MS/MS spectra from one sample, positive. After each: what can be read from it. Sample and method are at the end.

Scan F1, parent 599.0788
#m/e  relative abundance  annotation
159.005  9999  C7H4NaO3+
463.062  8940  C22H16NaO10+ loss of C7H4O3
599.078  8808  precursor
173.021  7177  C8H6NaO3+
327.047  6533  C15H12NaO7+
449.047  5029  C21H14NaO10+ loss of C8H6O3
313.031  3183  C14H10NaO7+
295.021  3108  C14H8NaO6+
191.031  1778  C8H8NaO4+
326.039  804
555.590  623
518.884  598
532.362  576
382.361  570
462.209  550
322.140  548
464.065  547
232.871  543
424.059  518
305.284  510
418.778  506
517.357  505
ID: Ion formula probably C29H20NaO13+. Estimated probability 0.55.

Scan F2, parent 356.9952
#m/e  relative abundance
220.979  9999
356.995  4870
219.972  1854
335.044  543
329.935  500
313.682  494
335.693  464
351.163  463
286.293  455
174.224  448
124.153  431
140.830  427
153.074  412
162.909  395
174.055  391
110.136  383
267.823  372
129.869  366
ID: Likely inorganic or metal-containing ion. Estimated probability 0.65.

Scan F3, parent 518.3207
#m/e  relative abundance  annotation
518.320  9999  precursor
459.247  7114  C21H41NaO7P+ loss of C3H9N
104.108  6313  C5H14NO+
146.982  1120  C2H5NaO4P+
460.251  788
458.235  683
184.073  583
313.273  538  C19H37O3+
312.261  216
367.964  179
174.041  166
280.754  152
196.031  149
394.675  149
352.377  144
178.846  143
510.545  142
ID: A weak lead: LPC 16:0, C24H50NO7P, [M+Na]+. Estimated probability 0.70.

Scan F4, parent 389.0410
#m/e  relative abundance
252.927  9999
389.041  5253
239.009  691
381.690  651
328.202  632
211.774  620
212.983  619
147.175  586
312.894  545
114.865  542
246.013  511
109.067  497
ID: Likely inorganic or metal-containing ion. Estimated probability 0.65.

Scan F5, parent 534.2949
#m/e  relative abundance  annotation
534.294  9999  precursor
104.108  6406  C5H14NO+
475.221  3972  C21H41KO7P+ loss of C3H9N
105.111  430
480.306  377
441.685  365
464.326  345
114.943  344  CKO4+
200.904  317
239.781  304
215.098  292
334.047  278
136.068  276
260.158  276
204.111  263
113.090  251
101.005  232
ID: Probably LPC 16:0, C24H50NO7P, as [M+K]+. Estimated probability 0.73.

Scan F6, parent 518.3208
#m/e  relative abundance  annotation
104.108  9999  C5H14NO+
459.247  9950  C21H41NaO7P+ loss of C3H9N
518.320  8398  precursor
146.982  1257  C2H5NaO4P+
460.251  954
458.234  829
313.273  521  C19H37O3+
105.111  442
184.073  211
ID: Probably LPC 16:0, C24H50NO7P, as [M+Na]+. Estimated probability 0.72.

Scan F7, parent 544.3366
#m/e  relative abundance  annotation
544.336  9999  precursor
485.263  7441  C23H43NaO7P+ loss of C3H9N
104.108  5986  C5H14NO+
322.131  848
419.214  812
364.854  684
210.188  676
150.157  664
437.788  654
448.026  635
271.882  627
447.714  620
182.904  615
146.982  603  C2H5NaO4P+
126.145  595
170.892  580
149.024  554
ID: Ion formula probably C26H52NNaO7P+. This spectrum alone may not be enough to confirm it. Estimated probability 0.83.

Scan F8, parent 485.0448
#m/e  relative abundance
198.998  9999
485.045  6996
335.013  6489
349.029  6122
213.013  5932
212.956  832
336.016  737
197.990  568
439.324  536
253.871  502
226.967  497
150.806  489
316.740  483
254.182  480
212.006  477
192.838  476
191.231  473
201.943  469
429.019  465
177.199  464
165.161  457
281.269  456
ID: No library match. Candidate ion formulas, none certain: C17H19NaO13P+ (score 0.17, explains 69%).

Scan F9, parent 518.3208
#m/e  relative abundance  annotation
459.247  9999  C21H41NaO7P+ loss of C3H9N
104.108  6855  C5H14NO+
518.320  5571  precursor
497.486  888
513.471  825
432.899  801
396.047  796
408.100  787
196.892  769
298.360  768
220.046  751
212.885  735
256.724  718
226.205  710
307.927  710
155.903  707
473.157  704
492.730  704
290.146  702
393.953  701
248.951  691
211.196  688
ID: Probably LPC 16:0, C24H50NO7P, as [M+Na]+. Estimated probability 0.90.

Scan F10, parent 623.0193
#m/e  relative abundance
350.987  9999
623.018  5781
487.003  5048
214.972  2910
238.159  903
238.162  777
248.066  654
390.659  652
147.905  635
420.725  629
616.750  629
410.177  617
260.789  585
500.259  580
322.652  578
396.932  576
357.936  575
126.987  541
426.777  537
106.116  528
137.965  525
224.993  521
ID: Likely inorganic or metal-containing ion. Estimated probability 0.65.

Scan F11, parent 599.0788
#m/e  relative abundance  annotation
599.078  9999  precursor
463.063  9174  C22H16NaO10+ loss of C7H4O3
159.005  7968  C7H4NaO3+
327.047  5668  C15H12NaO7+
173.021  3396  C8H6NaO3+
449.047  3393  C21H14NaO10+ loss of C8H6O3
313.031  3105  C14H10NaO7+
295.021  3032  C14H8NaO6+
309.037  1488  C15H10NaO6+
464.065  726
429.839  632
434.193  629
228.173  559
172.014  556
242.185  556
125.159  550
268.001  549
539.429  537
270.950  526
326.039  506
218.230  506
303.774  503
ID: Ion formula probably C29H20NaO13+. Estimated probability 0.55.

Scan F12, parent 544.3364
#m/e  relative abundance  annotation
544.336  9999  precursor
485.263  7685  C23H43NaO7P+ loss of C3H9N
104.108  6005  C5H14NO+
146.982  2488  C2H5NaO4P+
273.039  2292
137.024  1640  C7H5O3+
479.736  476
109.057  460
117.862  460
253.722  456
449.746  438
410.099  431
319.125  425
280.022  423
460.408  421
512.778  421
358.132  407
506.014  405
220.071  399  C6H16NNaO4P+
466.074  399
433.255  398
118.912  395
ID: Probably LPC 18:1, C26H52NO7P, as [M+Na]+. Estimated probability 0.74.

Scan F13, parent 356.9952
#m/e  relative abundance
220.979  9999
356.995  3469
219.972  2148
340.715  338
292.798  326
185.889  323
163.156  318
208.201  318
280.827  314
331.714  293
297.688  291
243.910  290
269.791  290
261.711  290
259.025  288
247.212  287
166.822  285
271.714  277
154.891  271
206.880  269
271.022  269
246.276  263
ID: Likely inorganic or metal-containing ion. Estimated probability 0.65.

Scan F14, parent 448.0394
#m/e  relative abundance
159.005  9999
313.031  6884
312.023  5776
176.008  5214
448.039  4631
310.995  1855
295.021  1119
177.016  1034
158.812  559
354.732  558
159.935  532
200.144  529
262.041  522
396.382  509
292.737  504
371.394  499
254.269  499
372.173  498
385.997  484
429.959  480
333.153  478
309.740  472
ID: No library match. No formula scored well.

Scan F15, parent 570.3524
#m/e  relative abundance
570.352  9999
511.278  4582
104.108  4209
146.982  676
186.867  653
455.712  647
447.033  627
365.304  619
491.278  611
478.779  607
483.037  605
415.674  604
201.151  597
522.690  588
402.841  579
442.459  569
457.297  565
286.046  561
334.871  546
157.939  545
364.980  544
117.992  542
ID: Probably LPC 20:2, C28H54NO7P, as [M+Na]+.

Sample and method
Organism: Bathymodiolus puteoserpentis
Method: AP-MALDI imaging, DHB matrix, positive mode
Title: MetaboLights MTBLS805 - GNPS Spatial metabolomics of in situ, host-microbe interactions (On-tissue MALDI imaging MS/MS assay)
Tags: GNPS Metabolomics MetaboLights
Accession: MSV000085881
